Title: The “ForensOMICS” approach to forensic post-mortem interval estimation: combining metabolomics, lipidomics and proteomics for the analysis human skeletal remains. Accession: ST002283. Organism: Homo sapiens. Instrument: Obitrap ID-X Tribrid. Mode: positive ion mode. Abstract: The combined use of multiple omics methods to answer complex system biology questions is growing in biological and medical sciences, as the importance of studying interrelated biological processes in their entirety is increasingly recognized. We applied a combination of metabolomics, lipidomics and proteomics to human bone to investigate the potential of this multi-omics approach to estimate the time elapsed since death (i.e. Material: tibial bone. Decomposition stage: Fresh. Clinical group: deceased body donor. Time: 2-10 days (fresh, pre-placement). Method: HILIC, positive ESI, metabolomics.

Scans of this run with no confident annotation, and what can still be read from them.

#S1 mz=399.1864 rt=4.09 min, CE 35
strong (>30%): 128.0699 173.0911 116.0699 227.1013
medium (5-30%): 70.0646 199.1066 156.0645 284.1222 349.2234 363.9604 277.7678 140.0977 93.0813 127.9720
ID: Likely formula C17H26N4O7 ([M+H]+, ion C17H27N4O7+). Class: Polypeptides. (p = 0.83).
Peak formulas, by exact mass: 284.1222: C12H18N3O5+; 227.1013: C10H15N2O4+; 199.1066: C9H15N2O3+; 173.0911: C7H13N2O3+; 156.0645: C7H10NO3+; 128.0699: C6H10NO2+; 116.0699: C5H10NO2+; 70.0646: C4H8N+

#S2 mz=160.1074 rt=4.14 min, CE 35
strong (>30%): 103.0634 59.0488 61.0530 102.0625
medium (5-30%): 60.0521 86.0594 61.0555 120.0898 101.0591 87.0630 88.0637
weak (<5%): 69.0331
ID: Likely formula C6H13N3O2 ([M+H]+, ion C6H14N3O2+).

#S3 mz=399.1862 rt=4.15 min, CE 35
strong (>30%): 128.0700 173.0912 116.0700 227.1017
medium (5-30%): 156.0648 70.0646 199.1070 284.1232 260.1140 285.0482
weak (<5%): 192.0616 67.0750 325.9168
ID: Likely formula C17H26N4O7 ([M+H]+, ion C17H27N4O7+). Class: Polypeptides. (p = 0.83).
Peak formulas, by exact mass: 284.1232: C12H18N3O5+; 227.1017: C10H15N2O4+; 199.1070: C9H15N2O3+; 173.0912: C7H13N2O3+; 156.0648: C7H10NO3+; 128.0700: C6H10NO2+; 116.0700: C5H10NO2+; 70.0646: C4H8N+

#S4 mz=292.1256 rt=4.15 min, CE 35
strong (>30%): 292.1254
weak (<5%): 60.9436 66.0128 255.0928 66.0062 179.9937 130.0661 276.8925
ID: The ion is C12H19N3NaO4+. This scan alone may not settle the call.

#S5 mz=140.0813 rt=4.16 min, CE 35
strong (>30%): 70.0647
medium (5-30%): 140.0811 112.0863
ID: Likely formula C6H9N3O ([M+H]+, ion C6H10N3O+). (p = 0.71).
Peak formulas, by exact mass: 140.0811: C6H10N3O+ (precursor); 112.0863: C5H10N3+; 70.0647: C4H8N+

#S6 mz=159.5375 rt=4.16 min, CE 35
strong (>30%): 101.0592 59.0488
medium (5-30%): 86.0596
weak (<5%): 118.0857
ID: Not annotated. The spectrum may be mixed.

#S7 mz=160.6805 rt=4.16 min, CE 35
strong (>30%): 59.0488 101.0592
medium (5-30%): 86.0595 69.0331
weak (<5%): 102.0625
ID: Not annotated. The spectrum may be mixed.

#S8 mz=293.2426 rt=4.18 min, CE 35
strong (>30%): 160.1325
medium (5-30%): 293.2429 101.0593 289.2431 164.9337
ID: Tentatively Edetol, CC(O)CN(CCN(CC(C)O)CC(C)O)CC(C)O (C14H32N2O4, [M+H]+). Class: Organonitrogen compounds. (p = 0.69) The spectrum may be mixed.
Chance of each structure for C14H32N2O4 [M+H]+: Edetol, CC(O)CN(CCN(CC(C)O)CC(C)O)CC(C)O, p=0.69; OCCCN(CCCO)CCN(CCCO)CCCO, p=0.17; other, p=0.14
Peak formulas, by exact mass: 293.2429: C14H33N2O4+ (precursor); 160.1325: C8H18NO2+; 101.0593: C5H9O2+

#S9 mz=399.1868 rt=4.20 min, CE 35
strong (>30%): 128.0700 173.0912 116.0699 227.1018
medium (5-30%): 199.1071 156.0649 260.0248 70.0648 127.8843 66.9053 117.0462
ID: Likely formula C17H26N4O7 ([M+H]+, ion C17H27N4O7+). Class: Polypeptides. (p = 0.82).
Peak formulas, by exact mass: 227.1018: C10H15N2O4+; 199.1071: C9H15N2O3+; 173.0912: C7H13N2O3+; 156.0649: C7H10NO3+; 128.0700: C6H10NO2+; 116.0699: C5H10NO2+; 70.0648: C4H8N+

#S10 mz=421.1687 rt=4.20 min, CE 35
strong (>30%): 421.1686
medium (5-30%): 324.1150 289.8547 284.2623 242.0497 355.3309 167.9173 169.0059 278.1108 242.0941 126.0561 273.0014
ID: Tentative composition C17H26N4NaO7+. This ion alone may not settle the call.

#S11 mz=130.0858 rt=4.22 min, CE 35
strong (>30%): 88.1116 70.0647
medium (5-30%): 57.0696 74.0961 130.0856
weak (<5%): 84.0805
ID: Likely formula C6H11NO2 ([M+H]+, ion C6H12NO2+). The spectrum may be mixed.

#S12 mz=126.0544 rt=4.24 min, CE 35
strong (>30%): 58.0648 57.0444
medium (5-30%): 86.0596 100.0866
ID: Likely formula C6H7NO2 ([M+H]+, ion C6H8NO2+). (p = 0.83).
Chance of each structure for C6H7NO2 [M+H]+: N-Ethylmaleimide, CCN1C(=O)C=CC1=O, p=0.27; other, p=0.73

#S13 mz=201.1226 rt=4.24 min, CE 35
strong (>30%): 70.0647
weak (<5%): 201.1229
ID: Tentative composition C9H17N2O3+. (p = 0.81).
Peak formulas, by exact mass: 201.1229: C9H17N2O3+ (precursor); 70.0647: C4H8N+

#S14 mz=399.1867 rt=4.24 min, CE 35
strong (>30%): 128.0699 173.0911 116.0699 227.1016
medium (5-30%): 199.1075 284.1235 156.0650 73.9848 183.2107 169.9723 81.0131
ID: Likely formula C17H26N4O7 ([M+H]+, ion C17H27N4O7+). Class: Polypeptides. (p = 0.81).
Peak formulas, by exact mass: 284.1235: C12H18N3O5+; 227.1016: C10H15N2O4+; 199.1075: C9H15N2O3+; 173.0911: C7H13N2O3+; 156.0650: C7H10NO3+; 128.0699: C6H10NO2+; 116.0699: C5H10NO2+

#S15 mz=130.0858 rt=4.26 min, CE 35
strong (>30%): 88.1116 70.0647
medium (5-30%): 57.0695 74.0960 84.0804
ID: Likely formula C6H11NO2 ([M+H]+, ion C6H12NO2+). The spectrum may be mixed.

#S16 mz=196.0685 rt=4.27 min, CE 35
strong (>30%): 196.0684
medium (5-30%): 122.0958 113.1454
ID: Tentative composition C6H11N3NaO3+. This ion alone may not settle the call.

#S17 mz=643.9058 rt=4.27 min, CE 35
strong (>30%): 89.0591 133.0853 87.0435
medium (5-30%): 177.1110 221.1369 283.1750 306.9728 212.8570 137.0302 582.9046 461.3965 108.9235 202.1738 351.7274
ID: No annotation. The spectrum may be mixed.

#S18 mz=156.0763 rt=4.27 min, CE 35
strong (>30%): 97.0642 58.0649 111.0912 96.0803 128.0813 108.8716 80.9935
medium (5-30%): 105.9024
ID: The ion is C6H10N3O2+.

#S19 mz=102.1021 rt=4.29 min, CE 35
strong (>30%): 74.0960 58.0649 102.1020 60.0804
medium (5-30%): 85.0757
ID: Likely formula C4H11N3 ([M+H]+, ion C4H12N3+). Class: Organonitrogen compounds. (p = 0.94) The spectrum may be mixed.
Chance of each structure for C4H11N3 [M+H]+: 2-propylguanidine, CCCN=C(N)N, p=0.08; N-amino-N'-propylmethanimidamide, CCCN=CNN, p=0.04; other, p=0.88
Peak formulas, by exact mass: 102.1020: C4H12N3+ (precursor); 85.0757: C4H9N2+; 60.0804: C3H10N+; 58.0649: C3H8N+

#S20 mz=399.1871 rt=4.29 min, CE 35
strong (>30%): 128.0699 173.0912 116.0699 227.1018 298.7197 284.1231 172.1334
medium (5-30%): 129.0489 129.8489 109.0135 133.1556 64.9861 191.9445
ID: Likely formula C17H26N4O7 ([M+H]+, ion C17H27N4O7+). Class: Polypeptides. This scan alone may not settle the call. (p = 0.77).
Peak formulas, by exact mass: 284.1231: C12H18N3O5+; 227.1018: C10H15N2O4+; 173.0912: C7H13N2O3+; 128.0699: C6H10NO2+; 116.0699: C5H10NO2+; 64.9861: HO4+

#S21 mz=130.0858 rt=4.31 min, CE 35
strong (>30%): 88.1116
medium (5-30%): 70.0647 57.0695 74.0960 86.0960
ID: Likely formula C6H11NO2 ([M+H]+, ion C6H12NO2+). The spectrum may be mixed.

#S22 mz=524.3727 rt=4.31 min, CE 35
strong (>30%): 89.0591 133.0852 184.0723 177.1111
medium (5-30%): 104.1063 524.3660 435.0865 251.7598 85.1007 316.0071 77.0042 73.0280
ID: Not annotated. The spectrum may be mixed.

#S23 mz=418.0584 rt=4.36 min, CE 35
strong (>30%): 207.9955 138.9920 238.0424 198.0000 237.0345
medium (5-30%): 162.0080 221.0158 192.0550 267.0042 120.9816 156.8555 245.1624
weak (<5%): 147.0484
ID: Likely metal adduct ion. (p = 0.74)

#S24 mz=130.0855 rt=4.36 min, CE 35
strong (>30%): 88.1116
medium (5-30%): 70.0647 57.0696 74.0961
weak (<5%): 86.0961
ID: Likely formula C6H11NO2 ([M+H]+, ion C6H12NO2+). The spectrum may be mixed.

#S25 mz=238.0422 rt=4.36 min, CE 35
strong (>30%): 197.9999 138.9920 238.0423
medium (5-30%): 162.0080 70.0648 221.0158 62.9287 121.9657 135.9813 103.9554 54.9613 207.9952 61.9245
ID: Precursor loses NH3 to 221.0158.

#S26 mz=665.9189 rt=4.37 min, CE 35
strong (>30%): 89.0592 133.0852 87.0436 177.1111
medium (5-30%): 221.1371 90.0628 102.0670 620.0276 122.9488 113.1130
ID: No annotation. The spectrum may be mixed.

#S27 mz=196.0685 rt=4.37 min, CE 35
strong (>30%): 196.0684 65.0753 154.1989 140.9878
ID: Tentative composition C6H11N3NaO3+. This ion alone may not settle the call.

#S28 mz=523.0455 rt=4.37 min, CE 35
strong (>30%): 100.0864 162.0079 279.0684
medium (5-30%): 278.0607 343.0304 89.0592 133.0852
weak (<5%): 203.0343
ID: Tentative formulas, best first: C12H21N4O15P2+ 0.58. The first would be C12H20N4O15P2 as [M+H]+. Under C12H21N4O15P2+: assigned ions: 279.0684 C4H16N4O8P+, 278.0607 C8H12N3O8+, 133.0852 C6H13O3+, 100.0864 C4H10N3+, 89.0592 C4H9O2+.

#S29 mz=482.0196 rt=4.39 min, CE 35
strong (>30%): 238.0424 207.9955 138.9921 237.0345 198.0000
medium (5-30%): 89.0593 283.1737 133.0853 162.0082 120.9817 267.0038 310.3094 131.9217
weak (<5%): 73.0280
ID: Not annotated.
